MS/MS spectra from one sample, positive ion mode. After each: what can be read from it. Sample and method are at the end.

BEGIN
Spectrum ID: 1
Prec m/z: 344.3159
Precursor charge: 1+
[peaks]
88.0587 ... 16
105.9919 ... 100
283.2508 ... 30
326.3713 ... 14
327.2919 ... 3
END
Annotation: Composition C20H42NO3+; not identified further. Eluted at 21.4 min.

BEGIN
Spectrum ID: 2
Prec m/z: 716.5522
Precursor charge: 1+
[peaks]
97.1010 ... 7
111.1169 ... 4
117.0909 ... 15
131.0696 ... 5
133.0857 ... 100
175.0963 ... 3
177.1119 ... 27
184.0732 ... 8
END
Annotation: Tentatively CCCCCCCCCCCCCCOCCOCCOCCOCCOCCOCCOCCOCCOCCOCCOCCO or a related isomer (C36H74O12, [M+NH4]+). Likely class: Organooxygen compounds. Eluted at 21.4 min.
Candidates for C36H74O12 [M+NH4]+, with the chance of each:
- CCCCCCCCCCCCCCOCCOCCOCCOCCOCCOCCOCCOCCOCCOCCOCCO: 50%
- not listed: 50%

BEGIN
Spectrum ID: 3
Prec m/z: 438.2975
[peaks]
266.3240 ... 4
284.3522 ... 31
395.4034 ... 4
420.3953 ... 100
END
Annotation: Composition C21H45NO6P+; not identified further. A better scan would help confirm this. Some main peaks are unassigned, so the spectrum may be mixed. Eluted at 21.5 min.

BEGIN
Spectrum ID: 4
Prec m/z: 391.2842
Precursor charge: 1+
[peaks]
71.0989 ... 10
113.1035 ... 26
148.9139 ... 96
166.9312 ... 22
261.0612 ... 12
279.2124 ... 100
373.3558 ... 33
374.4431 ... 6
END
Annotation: Ion formula probably C24H39O4+. A better scan would help confirm this. Some main peaks are unassigned, so the spectrum may be mixed. Eluted at 21.5 min.

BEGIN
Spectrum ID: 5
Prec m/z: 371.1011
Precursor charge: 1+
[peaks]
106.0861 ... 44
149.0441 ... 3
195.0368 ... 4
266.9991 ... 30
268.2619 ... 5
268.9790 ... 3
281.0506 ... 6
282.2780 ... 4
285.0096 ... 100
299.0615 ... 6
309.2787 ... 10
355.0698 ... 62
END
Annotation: Reads as siloxane background ion. A better scan would help confirm this. Eluted at 21.5 min.

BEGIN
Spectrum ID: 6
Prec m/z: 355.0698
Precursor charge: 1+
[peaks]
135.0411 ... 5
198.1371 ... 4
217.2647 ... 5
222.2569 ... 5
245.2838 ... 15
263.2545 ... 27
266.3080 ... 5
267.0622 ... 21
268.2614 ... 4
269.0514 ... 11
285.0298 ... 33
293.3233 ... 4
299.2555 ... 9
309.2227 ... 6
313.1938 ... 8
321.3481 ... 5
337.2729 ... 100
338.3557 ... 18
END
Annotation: Reads as siloxane background ion. A better scan would help confirm this. Eluted at 21.6 min.

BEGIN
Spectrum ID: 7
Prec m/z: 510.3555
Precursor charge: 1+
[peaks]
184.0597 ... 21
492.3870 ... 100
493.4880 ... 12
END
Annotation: Ion formula probably C25H53NO7P+. A better scan would help confirm this. Some main peaks are unassigned, so the spectrum may be mixed. Eluted at 21.6 min.

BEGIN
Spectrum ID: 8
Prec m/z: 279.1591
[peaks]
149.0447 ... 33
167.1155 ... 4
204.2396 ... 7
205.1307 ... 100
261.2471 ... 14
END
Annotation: Composition C16H23O4+; not identified further. A better scan would help confirm this. Some main peaks are unassigned, so the spectrum may be mixed. Eluted at 21.7 min.

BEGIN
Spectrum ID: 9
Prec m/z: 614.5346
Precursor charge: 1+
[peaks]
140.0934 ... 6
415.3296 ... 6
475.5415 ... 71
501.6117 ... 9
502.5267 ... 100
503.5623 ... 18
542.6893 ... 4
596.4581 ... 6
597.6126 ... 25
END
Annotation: Ion formula probably C36H72NO6+. A better scan would help confirm this. Some main peaks are unassigned, so the spectrum may be mixed. Eluted at 21.9 min.

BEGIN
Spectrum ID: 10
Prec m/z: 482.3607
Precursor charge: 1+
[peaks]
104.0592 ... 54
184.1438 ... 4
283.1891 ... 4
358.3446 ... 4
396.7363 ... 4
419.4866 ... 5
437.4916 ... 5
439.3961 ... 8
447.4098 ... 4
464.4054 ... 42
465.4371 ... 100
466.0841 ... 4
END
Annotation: Composition C24H53NO6P+; not identified further. A better scan would help confirm this. Some main peaks are unassigned, so the spectrum may be mixed. Eluted at 21.9 min.

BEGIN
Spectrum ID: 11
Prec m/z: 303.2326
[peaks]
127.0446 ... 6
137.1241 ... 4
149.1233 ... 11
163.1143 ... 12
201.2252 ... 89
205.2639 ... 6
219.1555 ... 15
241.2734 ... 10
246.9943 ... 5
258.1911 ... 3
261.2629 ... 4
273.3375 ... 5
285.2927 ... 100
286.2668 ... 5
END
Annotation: Ion formula probably C20H31O2+. A better scan would help confirm this. Some main peaks are unassigned, so the spectrum may be mixed. Eluted at 22.0 min.

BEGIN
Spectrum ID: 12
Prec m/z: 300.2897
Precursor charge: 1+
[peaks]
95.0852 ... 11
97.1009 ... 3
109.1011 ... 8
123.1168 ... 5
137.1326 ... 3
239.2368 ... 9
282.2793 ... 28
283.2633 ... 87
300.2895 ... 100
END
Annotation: [M+H]+ of C18H37NO2; probably Palmitoylethanolamide, CCCCCCCCCCCCCCCC(=O)NCCO or a near isomer. Eluted at 22.1 min.
Candidates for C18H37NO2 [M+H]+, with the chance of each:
- Palmitoylethanolamide, CCCCCCCCCCCCCCCC(=O)NCCO: 74%
- 2-aminoethyl hexadecanoate, CCCCCCCCCCCCCCCC(=O)OCCN: 4%
- not listed: 22%

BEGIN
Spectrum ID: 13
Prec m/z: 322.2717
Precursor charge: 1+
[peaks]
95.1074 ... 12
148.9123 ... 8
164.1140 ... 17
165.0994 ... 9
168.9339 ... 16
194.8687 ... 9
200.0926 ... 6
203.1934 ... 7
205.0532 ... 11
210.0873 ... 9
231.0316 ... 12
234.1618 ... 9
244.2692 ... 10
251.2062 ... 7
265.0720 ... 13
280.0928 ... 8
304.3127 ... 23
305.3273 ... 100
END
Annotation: Composition C18H37NNaO2+; not identified further. Another ion of the same compound would help confirm this. Some main peaks are unassigned, so the spectrum may be mixed. Eluted at 22.3 min.

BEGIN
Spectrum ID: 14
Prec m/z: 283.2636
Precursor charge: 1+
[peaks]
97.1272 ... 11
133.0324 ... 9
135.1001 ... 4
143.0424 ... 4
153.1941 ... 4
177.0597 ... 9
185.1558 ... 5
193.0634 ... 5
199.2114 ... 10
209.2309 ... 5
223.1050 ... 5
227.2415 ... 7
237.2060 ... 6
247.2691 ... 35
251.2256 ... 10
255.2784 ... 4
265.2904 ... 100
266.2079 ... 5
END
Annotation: Ion formula probably C18H35O2+. A better scan would help confirm this. Some main peaks are unassigned, so the spectrum may be mixed. Eluted at 22.4 min.

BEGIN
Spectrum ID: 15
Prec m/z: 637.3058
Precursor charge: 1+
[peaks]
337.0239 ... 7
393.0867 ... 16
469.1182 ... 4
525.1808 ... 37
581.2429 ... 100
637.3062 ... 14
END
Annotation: Formula candidates: C29H49O15+, score 0.89. The first would be C29H48O15 as [M+H]+. Neutral losses: C4H8 to 581.2429. Eluted at 22.4 min.

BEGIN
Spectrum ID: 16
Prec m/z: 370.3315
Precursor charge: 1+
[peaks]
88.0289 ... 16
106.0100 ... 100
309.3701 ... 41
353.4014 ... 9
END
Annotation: Ion formula probably C22H44NO3+. Some main peaks are unassigned, so the spectrum may be mixed. Eluted at 22.5 min.

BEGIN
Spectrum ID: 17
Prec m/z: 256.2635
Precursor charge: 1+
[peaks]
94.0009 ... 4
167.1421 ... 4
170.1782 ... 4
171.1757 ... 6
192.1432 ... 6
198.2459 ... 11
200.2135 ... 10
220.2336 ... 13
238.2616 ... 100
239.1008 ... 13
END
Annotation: Ion formula probably C16H34NO+. Some main peaks are unassigned, so the spectrum may be mixed. Eluted at 22.5 min.

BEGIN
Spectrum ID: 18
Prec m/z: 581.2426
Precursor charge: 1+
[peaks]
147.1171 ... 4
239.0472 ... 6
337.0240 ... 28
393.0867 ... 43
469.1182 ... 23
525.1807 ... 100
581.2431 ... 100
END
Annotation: Formula candidates: C29H43O8P2+, score 0.20. Neutral losses: C4H8 to 525.1807. Eluted at 22.6 min.

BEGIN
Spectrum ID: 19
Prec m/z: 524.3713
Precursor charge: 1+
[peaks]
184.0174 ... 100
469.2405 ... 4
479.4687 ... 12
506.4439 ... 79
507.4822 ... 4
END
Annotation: Composition C26H55NO7P+; not identified further. A better scan would help confirm this. Eluted at 23.0 min.

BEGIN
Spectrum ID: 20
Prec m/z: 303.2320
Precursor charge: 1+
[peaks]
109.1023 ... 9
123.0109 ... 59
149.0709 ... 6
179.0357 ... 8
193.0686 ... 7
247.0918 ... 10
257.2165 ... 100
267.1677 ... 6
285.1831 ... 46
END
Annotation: Composition C20H31O2+; not identified further. A better scan would help confirm this. Some main peaks are unassigned, so the spectrum may be mixed. Eluted at 23.0 min.

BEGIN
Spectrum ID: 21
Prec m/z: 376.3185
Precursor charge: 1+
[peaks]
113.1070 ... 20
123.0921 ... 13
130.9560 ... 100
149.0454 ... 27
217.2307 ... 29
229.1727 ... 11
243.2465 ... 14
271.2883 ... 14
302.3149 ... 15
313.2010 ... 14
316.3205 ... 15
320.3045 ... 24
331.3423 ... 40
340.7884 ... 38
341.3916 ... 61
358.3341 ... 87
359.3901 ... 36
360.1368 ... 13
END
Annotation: Ion formula probably C22H43NNaO2+. Another ion of the same compound would help confirm this. Some main peaks are unassigned, so the spectrum may be mixed. Eluted at 23.1 min.

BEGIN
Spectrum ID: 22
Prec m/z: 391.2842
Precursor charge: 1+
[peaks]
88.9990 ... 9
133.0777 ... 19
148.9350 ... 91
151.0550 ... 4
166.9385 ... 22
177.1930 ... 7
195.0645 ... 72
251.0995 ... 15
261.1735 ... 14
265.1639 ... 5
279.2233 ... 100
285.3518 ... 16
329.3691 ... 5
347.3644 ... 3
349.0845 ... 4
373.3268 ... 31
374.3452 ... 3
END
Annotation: Ion formula probably C24H39O4+. Some main peaks are unassigned, so the spectrum may be mixed. Eluted at 23.4 min.

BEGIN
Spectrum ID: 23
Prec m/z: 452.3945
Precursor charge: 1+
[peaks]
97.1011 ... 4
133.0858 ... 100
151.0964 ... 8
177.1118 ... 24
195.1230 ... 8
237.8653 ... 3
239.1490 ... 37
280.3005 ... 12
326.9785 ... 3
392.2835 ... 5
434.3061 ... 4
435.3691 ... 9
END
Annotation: Tentatively CCCCCCCCCCCCCCOCCOCCOCCOCCOCCO or a related isomer (C24H50O6, [M+NH4]+). Likely class: Organooxygen compounds. Eluted at 23.4 min.
Candidates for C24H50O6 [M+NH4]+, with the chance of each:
- CCCCCCCCCCCCCCOCCOCCOCCOCCOCCO: 34%
- not listed: 66%

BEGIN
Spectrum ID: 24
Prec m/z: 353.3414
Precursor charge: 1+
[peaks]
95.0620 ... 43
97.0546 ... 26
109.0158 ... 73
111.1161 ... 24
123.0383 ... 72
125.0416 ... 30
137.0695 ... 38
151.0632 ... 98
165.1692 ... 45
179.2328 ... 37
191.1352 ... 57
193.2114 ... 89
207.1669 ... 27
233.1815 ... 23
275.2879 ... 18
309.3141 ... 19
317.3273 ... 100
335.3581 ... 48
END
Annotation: Composition C23H45O2+; not identified further. A better scan would help confirm this. Some main peaks are unassigned, so the spectrum may be mixed. Eluted at 23.5 min.

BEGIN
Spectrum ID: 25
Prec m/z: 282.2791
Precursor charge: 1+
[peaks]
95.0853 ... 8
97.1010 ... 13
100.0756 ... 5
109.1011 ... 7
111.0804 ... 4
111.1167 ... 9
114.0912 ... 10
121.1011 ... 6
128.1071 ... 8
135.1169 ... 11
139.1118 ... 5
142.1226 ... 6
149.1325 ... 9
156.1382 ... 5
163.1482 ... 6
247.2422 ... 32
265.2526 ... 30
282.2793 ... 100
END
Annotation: Tentatively the lipid FA 18:1 amide (C18H35NO, [M+H]+). Eluted at 23.6 min.

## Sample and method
Organism: Homo sapiens
Instrument: LTQ Orbitrap Velos
Preparation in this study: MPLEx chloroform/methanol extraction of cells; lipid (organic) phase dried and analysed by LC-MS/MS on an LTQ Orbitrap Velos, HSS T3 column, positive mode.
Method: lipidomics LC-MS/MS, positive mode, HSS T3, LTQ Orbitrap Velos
Material: primary lung fibroblasts
Treatment: icMERS-CoV infection
Time: 12 h
Dataset: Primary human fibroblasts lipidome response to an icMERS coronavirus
